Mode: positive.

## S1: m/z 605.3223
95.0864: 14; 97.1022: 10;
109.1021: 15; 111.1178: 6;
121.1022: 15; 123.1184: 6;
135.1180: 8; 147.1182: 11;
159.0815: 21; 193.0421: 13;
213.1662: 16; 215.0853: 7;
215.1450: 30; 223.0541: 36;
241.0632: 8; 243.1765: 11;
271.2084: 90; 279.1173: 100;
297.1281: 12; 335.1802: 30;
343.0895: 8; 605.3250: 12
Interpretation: By mass alone: 147.1182 C11H15+, 135.1180 C10H15+, 123.1184 C9H15+, 121.1022 C9H13+, 111.1178 C8H15+, 109.1021 C8H13+, 97.1022 C7H13+, 95.0864 C7H11+. Observed at 75.9 min.

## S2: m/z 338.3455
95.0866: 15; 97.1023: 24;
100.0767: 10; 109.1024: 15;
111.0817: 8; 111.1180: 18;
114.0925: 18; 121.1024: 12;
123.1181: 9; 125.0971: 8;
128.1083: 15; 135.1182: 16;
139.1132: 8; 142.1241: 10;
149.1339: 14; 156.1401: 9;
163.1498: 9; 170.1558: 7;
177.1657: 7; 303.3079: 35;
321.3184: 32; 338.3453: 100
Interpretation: By mass alone: 170.1558 C10H20NO+, 156.1401 C9H18NO+, 135.1182 C10H15+, 128.1083 C7H14NO+, 125.0971 C8H13O+, 123.1181 C9H15+, 121.1024 C9H13+, 114.0925 C6H12NO+, 111.1180 C8H15+, 111.0817 C7H11O+, 109.1024 C8H13+, 100.0767 C5H10NO+, 97.1023 C7H13+, 95.0866 C7H11+. Observed at 76.0 min.

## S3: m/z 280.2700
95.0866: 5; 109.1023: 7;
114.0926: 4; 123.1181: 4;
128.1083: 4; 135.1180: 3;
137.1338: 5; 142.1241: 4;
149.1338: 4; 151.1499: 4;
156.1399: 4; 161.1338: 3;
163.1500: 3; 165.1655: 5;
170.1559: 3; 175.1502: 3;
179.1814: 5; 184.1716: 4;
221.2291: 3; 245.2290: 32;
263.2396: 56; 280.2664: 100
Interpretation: Unassigned. Observed at 76.0 min.

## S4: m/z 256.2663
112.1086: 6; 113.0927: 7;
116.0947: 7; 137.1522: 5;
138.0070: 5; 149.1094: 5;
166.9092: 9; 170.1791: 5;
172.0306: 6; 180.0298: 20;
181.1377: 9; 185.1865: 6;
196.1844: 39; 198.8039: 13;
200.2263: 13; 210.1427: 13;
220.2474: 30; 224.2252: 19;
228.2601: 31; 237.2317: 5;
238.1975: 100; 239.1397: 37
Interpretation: Losses from the precursor: 2 H2O to 220.2474. Observed at 76.1 min.

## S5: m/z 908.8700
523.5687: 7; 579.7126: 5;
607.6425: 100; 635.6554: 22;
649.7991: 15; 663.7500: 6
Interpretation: Best ion formula, uncertain: C57H114NO6+. Observed at 76.3 min.

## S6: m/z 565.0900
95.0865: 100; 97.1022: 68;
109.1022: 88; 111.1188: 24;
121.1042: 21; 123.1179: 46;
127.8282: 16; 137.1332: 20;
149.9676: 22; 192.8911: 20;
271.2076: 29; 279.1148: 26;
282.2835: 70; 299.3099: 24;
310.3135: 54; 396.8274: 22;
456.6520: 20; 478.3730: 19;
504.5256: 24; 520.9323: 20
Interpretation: By mass alone: 123.1179 C9H15+, 109.1022 C8H13+, 97.1022 C7H13+, 95.0865 C7H11+. Observed at 76.8 min.

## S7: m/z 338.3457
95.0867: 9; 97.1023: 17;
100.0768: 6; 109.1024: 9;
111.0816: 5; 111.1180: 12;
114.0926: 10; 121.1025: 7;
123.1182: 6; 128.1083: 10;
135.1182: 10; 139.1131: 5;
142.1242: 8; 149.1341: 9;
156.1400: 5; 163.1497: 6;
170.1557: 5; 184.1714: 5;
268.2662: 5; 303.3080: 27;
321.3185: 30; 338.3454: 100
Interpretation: By mass alone: 135.1182 C10H15+, 128.1083 C7H14NO+, 123.1182 C9H15+, 121.1025 C9H13+, 114.0926 C6H12NO+, 111.1180 C8H15+, 111.0816 C7H11O+, 109.1024 C8H13+, 100.0768 C5H10NO+, 97.1023 C7H13+, 95.0867 C7H11+. Observed at 77.1 min.

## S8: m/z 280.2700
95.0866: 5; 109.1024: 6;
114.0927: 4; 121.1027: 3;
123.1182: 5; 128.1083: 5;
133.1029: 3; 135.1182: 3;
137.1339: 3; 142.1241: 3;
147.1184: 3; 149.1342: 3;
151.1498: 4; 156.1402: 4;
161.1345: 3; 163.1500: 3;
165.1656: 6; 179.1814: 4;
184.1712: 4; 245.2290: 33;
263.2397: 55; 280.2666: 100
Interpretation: Unknown. Observed at 77.2 min.

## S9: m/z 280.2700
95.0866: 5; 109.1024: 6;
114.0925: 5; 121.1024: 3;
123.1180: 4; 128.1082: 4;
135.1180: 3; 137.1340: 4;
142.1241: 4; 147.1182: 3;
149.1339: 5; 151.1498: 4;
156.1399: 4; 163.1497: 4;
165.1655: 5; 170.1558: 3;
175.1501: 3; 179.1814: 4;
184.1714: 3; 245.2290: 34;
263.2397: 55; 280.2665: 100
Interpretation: No confident match or formula. Observed at 78.3 min.

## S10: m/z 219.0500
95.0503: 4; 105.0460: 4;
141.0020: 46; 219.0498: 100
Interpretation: By mass alone: 95.0503 C6H7O+. Observed at 78.5 min.

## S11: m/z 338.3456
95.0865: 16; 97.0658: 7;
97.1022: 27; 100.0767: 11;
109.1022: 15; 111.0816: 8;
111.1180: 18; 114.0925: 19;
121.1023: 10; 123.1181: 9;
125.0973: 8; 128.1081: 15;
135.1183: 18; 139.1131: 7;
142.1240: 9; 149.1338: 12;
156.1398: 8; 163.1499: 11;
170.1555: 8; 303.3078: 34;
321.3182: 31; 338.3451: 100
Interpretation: By mass alone: 135.1183 C10H15+, 128.1081 C7H14NO+, 125.0973 C8H13O+, 123.1181 C9H15+, 121.1023 C9H13+, 114.0925 C6H12NO+, 111.1180 C8H15+, 111.0816 C7H11O+, 109.1022 C8H13+, 100.0767 C5H10NO+, 97.1022 C7H13+, 97.0658 C6H9O+, 95.0865 C7H11+. Observed at 79.3 min.

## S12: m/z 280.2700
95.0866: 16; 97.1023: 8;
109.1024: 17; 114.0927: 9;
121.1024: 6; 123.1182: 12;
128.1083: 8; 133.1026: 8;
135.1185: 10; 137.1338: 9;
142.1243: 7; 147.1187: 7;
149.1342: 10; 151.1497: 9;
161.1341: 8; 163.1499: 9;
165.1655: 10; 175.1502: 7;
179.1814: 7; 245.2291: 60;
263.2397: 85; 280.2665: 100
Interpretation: Unassigned. Observed at 79.4 min.

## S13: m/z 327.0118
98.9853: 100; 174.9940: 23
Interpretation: Best ion formula, uncertain: C9H19Cl3O4P+. Observed at 79.8 min.
Possible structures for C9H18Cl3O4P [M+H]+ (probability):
  Tris(2-chloropropyl) phosphate, CC(Cl)COP(=O)(OCC(C)Cl)OCC(C)Cl 38%
  Tris(1-chloro-2-propyl)phosphate, CC(CCl)OP(=O)(OC(C)CCl)OC(C)CCl 17%
  bis(1-chloropropan-2-yl) 2-chloropropyl phosphate, CC(Cl)COP(=O)(OC(C)CCl)OC(C)CCl 6%
  1-chloropropan-2-yl bis(2-chloropropyl) phosphate, CC(Cl)COP(=O)(OCC(C)Cl)OC(C)CCl 4%
  Tris(3-chloropropyl) phosphate, O=P(OCCCCl)(OCCCCl)OCCCCl 4%
  something else 31%

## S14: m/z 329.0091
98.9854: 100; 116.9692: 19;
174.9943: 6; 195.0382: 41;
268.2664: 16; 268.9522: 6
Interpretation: Ranked ion formulas (unconfirmed): C5H15KN4O6PS+ 0.14. Observed at 80.1 min.

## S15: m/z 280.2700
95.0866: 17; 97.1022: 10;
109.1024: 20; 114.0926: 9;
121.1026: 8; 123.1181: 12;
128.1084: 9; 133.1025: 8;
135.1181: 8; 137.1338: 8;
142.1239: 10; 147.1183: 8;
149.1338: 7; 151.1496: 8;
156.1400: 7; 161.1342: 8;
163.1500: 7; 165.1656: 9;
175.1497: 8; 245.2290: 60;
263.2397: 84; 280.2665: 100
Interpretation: Not annotated. Observed at 80.5 min.

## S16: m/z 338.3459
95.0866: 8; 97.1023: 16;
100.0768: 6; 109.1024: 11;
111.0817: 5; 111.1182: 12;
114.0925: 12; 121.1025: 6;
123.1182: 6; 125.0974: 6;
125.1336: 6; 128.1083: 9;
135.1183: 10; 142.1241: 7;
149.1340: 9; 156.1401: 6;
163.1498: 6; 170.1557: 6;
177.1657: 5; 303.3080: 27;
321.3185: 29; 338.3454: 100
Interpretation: By mass alone: 135.1183 C10H15+, 128.1083 C7H14NO+, 125.1336 C9H17+, 125.0974 C8H13O+, 123.1182 C9H15+, 121.1025 C9H13+, 114.0925 C6H12NO+, 111.1182 C8H15+, 111.0817 C7H11O+, 109.1024 C8H13+, 100.0768 C5H10NO+, 97.1023 C7H13+, 95.0866 C7H11+. Observed at 81.6 min.

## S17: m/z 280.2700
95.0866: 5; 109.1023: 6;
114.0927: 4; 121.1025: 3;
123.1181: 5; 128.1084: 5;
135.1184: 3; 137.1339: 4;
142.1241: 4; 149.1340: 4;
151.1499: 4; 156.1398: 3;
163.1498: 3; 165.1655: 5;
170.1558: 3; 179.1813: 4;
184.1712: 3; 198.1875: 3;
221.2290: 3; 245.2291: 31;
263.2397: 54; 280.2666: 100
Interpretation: Unknown. Observed at 82.3 min.

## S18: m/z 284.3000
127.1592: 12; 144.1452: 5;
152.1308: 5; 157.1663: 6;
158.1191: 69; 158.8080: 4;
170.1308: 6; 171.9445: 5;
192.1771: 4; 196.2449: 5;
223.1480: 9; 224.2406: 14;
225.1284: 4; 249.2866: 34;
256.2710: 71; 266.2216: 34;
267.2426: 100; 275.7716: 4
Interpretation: Losses from the precursor: C2H4 to 256.2710. Observed at 82.4 min.

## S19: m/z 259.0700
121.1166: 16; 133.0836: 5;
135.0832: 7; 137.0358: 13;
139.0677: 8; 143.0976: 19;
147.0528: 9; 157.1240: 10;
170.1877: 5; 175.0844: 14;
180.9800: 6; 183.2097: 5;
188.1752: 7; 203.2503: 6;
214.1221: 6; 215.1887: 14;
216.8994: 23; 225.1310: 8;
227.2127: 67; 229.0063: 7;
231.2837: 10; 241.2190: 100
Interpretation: By mass alone: 137.0358 C6H5N2O2+. Observed at 82.6 min.

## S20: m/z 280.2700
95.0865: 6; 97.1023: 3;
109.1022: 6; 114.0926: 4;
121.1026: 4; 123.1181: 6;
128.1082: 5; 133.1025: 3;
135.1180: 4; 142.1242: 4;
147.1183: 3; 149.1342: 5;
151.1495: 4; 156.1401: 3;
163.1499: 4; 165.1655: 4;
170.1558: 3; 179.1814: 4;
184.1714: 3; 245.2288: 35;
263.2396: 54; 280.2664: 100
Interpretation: No annotation. Observed at 83.4 min.

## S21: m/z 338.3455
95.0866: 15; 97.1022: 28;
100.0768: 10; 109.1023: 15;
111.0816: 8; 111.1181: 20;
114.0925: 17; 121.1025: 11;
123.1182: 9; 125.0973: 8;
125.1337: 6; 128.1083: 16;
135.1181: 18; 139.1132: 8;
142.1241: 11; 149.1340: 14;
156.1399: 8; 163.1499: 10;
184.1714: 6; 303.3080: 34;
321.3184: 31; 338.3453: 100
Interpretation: By mass alone: 135.1181 C10H15+, 128.1083 C7H14NO+, 125.1337 C9H17+, 125.0973 C8H13O+, 123.1182 C9H15+, 121.1025 C9H13+, 114.0925 C6H12NO+, 111.1181 C8H15+, 111.0816 C7H11O+, 109.1023 C8H13+, 100.0768 C5H10NO+, 97.1022 C7H13+, 95.0866 C7H11+. Observed at 83.8 min.

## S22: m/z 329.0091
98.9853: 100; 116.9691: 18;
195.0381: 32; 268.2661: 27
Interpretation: Ranked ion formulas (unconfirmed): C5H15KN4O6PS+ 0.16. Observed at 84.5 min.

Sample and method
Species: Mus musculus
Mass spectrometer: LTQ Orbitrap Velos
Study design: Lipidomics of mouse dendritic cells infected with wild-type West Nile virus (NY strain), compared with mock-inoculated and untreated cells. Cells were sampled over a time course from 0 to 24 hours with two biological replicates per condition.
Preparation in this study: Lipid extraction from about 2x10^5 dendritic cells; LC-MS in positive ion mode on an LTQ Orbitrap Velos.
Run details: treatment: West Nile virus wild type (WNV-NY); time: 8 h; method: lipidomics, positive mode, LTQ Orbitrap Velos; material: dendritic cells
Project: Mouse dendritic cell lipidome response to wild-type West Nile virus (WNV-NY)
Tags: omics, proteomics, West Nile virus
